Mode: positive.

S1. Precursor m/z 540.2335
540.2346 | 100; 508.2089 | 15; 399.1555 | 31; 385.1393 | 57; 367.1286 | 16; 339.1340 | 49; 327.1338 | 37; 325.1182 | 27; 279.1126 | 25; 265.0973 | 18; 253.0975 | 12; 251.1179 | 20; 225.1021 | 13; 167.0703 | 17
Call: Candidate ion formulas, none certain: C28H34N3O8+ (score 0.30, explains 97%); C24H40NNaO9P+ (score 0.13, explains 96%). Precursor loses CH4O to 508.2089. Collision energy 27.5.

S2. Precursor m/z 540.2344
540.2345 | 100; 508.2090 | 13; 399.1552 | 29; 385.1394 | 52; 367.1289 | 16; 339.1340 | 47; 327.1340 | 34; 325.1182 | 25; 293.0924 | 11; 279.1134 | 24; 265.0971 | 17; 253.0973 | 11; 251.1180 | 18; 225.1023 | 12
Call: Candidate ion formulas, none certain: C28H34N3O8+ (score 0.22, explains 100%). Precursor loses CH4O to 508.2090. Collision energy 27.5.

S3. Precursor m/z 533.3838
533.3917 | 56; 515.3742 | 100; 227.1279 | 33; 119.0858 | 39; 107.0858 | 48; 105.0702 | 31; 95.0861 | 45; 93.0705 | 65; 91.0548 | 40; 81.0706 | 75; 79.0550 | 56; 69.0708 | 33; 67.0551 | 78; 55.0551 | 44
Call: Precursor loses H2O to 515.3742. By mass alone: 107.0858 C8H11+, 95.0861 C7H11+, 91.0548 C7H7+. Collision energy 27.5.

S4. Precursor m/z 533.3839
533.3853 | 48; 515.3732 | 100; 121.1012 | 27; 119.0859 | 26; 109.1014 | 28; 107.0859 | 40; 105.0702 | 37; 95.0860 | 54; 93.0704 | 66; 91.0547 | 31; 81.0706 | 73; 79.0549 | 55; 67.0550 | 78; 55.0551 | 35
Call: Ion C32H53O6+, likely [M+H]+ of C32H52O6; structure open. Confidence 0.76. Collision energy 27.5.

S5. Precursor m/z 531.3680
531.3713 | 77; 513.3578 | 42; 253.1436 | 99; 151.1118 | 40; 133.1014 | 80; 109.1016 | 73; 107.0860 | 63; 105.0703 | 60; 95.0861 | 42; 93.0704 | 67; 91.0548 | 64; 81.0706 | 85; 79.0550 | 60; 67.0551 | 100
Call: Ion C32H51O6+, likely [M+H]+ of C32H50O6; structure open. Confidence 0.76. Collision energy 27.5.

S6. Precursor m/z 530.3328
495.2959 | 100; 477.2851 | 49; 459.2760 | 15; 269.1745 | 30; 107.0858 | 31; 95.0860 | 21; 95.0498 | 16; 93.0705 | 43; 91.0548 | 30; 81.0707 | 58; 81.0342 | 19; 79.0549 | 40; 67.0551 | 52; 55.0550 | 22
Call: Ion C27H48NO9+, likely [M+NH4]+ of C27H44O9; structure open. Confidence 0.79. Collision energy 27.5.

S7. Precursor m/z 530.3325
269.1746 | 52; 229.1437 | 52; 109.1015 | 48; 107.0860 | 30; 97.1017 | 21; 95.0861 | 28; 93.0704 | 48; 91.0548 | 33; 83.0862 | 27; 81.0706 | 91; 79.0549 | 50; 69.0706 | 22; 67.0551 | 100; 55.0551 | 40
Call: Ion C27H48NO9+, likely [M+NH4]+ of C27H44O9; structure open. Confidence 0.81. Collision energy 27.5.

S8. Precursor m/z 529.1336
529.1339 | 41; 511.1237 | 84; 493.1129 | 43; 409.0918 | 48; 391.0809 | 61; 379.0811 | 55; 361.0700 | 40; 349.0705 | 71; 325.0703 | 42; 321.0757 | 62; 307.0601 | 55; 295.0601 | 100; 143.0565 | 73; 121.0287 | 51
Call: Ion C26H25O12+, likely [M+H]+ of C26H24O12; structure open. Confidence 0.77. Collision energy 27.5.
Candidates for C26H28O14 [M+H-2H2O]+, with the chance of each: 10% Schaftoside, O=c1cc(-c2ccc(O)cc2)oc2c(C3OCC(O)C(O)C3O)c(O)c(C3OC(CO)C(O)C(O)C3O)c(O)c12 | 7% Isoschaftoside, O=c1cc(-c2ccc(O)cc2)oc2c(C3OC(CO)C(O)C(O)C3O)c(O)c(C3OCC(O)C(O)C3O)c(O)c12 | 83% none of these

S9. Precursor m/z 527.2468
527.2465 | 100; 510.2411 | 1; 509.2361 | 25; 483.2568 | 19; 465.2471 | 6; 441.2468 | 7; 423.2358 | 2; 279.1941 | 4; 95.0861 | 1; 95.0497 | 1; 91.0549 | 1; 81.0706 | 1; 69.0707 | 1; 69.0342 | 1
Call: Ion C24H40NaO11+, likely [M+Na]+ of C24H40O11; structure open. Confidence 0.84. Collision energy 27.5.

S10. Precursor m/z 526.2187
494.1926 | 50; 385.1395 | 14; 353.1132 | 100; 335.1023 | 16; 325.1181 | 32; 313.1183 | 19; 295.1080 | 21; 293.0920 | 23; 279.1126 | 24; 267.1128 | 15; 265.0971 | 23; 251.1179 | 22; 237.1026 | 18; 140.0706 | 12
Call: Candidate ion formulas, none certain: C27H32N3O8+ (score 0.29, explains 100%). Precursor loses CH4O to 494.1926. By mass alone: 140.0706 C7H10NO2+. Collision energy 27.5.

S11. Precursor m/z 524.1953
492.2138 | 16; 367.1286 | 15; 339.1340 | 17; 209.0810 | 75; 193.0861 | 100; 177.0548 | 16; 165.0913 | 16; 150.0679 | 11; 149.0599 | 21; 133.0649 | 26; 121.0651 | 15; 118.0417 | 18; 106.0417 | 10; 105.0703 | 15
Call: Best ion formula, uncertain: C25H34NO9S+. Confidence 0.63. Collision energy 27.5.

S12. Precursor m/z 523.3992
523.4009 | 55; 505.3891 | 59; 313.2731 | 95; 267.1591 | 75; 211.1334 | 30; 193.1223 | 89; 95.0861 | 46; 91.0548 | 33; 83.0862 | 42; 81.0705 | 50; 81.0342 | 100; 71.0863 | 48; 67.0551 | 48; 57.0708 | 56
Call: Ion C31H55O6+, likely [M+H]+ of C31H54O6; structure open. Confidence 0.82. Collision energy 27.5.

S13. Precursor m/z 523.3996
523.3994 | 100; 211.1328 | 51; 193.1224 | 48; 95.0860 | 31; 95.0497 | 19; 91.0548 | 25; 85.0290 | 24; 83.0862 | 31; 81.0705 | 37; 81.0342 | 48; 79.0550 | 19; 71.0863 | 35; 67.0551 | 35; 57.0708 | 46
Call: Best ion formula, uncertain: C31H55O6+. Confidence 0.81. Collision energy 27.5.

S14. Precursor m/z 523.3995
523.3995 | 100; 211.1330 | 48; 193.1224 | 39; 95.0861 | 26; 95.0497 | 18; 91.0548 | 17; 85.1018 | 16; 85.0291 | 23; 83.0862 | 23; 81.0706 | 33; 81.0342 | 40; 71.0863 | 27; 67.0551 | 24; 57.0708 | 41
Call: Best ion formula, uncertain: C31H55O6+. Confidence 0.81. Collision energy 27.5.

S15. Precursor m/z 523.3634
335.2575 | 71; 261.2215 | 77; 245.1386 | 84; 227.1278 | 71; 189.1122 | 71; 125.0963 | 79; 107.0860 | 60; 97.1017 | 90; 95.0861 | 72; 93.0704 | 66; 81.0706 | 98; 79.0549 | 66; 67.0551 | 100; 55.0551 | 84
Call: Best ion formula, uncertain: C30H51O7+. Collision energy 27.5.

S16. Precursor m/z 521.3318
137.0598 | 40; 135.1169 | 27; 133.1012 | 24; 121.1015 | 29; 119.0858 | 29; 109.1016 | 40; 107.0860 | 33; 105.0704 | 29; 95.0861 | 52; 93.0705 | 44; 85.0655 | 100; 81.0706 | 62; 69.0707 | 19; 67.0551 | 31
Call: Ion C26H49O10+, likely [M+H]+ of C26H48O10; structure open. Confidence 0.73. Collision energy 27.5.

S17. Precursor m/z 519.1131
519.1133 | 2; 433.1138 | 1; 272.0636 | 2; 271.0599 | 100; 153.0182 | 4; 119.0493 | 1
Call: [M+H]+ of C24H22O13; probably O=C(O)CC(=O)OCC1OC(Oc2cc(O)c3c(=O)cc(-c4ccc(O)cc4)oc3c2)C(O)C(O)C1O or a near isomer. Confidence 0.84. Collision energy 27.5.

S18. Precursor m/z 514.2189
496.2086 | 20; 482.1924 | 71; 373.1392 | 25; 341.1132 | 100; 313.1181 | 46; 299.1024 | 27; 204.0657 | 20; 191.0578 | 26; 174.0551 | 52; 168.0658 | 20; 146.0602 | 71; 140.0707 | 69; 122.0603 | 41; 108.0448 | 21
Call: Best ion formula, uncertain: C26H32N3O8+. Confidence 0.59. Collision energy 27.5.

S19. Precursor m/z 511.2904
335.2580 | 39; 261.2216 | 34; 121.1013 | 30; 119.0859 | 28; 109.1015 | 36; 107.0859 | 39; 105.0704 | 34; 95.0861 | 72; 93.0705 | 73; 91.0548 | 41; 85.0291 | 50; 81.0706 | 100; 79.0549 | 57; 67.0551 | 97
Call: Best ion formula, uncertain: C27H43O9+. Confidence 0.81. Collision energy 27.5.

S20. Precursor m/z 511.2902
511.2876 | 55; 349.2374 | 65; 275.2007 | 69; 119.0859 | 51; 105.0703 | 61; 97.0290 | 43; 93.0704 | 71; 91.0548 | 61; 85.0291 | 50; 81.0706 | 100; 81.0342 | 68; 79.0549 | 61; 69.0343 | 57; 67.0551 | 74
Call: Best ion formula, uncertain: C27H43O9+. Confidence 0.81. Collision energy 27.5.

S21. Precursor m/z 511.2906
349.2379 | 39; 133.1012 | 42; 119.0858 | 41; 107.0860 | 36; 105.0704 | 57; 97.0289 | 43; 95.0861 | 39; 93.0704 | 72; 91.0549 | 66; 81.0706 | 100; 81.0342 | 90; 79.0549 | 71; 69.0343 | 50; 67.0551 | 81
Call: Best ion formula, uncertain: C27H43O9+. Confidence 0.81. Collision energy 27.5.

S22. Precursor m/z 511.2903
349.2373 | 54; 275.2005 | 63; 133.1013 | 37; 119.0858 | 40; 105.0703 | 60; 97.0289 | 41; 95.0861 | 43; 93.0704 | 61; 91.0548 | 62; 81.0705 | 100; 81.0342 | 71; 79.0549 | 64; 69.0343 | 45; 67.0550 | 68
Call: Best ion formula, uncertain: C27H43O9+. Confidence 0.81. Collision energy 27.5.

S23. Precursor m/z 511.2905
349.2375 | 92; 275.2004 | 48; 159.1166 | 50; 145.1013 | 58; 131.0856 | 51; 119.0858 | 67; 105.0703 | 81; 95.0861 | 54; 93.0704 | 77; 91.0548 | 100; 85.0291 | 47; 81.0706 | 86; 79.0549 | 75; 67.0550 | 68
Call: Best ion formula, uncertain: C27H43O9+. Confidence 0.81. Collision energy 27.5.

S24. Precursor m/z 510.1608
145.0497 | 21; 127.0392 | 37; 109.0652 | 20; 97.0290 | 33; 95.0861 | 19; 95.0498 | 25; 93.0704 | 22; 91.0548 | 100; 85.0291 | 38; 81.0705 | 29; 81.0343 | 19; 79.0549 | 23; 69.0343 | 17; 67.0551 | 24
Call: Best ion formula, uncertain: C23H28NO12+. Confidence 0.78. Collision energy 27.5.

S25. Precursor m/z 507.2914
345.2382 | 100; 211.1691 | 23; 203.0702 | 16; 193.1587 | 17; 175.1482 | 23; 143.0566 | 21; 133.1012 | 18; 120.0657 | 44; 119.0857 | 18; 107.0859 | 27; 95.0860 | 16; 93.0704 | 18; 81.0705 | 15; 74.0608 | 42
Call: Precursor loses C6H10O5 to 345.2382. By mass alone: 120.0657 C4H10NO3+, 119.0857 C9H11+, 107.0859 C8H11+. Collision energy 27.5.

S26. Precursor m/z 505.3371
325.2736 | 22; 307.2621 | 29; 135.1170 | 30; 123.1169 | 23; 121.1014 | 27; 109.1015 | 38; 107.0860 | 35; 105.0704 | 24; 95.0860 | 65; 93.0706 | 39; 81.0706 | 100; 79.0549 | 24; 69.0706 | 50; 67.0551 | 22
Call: Precursor loses C6H12O6 to 325.2736. By mass alone: 109.1015 C8H13+, 107.0860 C8H11+, 95.0860 C7H11+. Collision energy 27.5.

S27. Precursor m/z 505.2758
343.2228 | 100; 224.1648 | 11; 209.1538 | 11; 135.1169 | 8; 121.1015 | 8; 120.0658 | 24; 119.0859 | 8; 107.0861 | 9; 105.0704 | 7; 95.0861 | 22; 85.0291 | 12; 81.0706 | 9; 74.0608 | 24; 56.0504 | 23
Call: Candidate ion formulas, none certain: C23H41N2O10+ (score 0.34, explains 74%). Precursor loses C6H10O5 to 343.2228. By mass alone: 120.0658 C4H10NO3+, 107.0861 C8H11+, 95.0861 C7H11+. Collision energy 27.5.

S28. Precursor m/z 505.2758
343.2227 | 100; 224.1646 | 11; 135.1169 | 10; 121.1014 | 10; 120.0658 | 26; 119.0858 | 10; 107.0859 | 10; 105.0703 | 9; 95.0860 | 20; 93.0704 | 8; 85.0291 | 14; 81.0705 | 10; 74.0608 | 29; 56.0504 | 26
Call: Candidate ion formulas, none certain: C23H41N2O10+ (score 0.28, explains 73%). Precursor loses C6H10O5 to 343.2227. By mass alone: 120.0658 C4H10NO3+, 119.0858 C9H11+, 95.0860 C7H11+. Collision energy 27.5.

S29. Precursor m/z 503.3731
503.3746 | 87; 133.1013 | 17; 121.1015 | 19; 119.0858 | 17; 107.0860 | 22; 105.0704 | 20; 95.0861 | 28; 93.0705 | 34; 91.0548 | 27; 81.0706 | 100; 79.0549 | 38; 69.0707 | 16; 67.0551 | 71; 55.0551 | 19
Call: Best ion formula, uncertain: C31H51O5+. Confidence 0.77. Collision energy 27.5.

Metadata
Study organism: Wisteria sinensis
MS platform: Q Exactive
Dataset: Reference metabolome of Wisteria sinensis, several tissues, redundant spectra removed
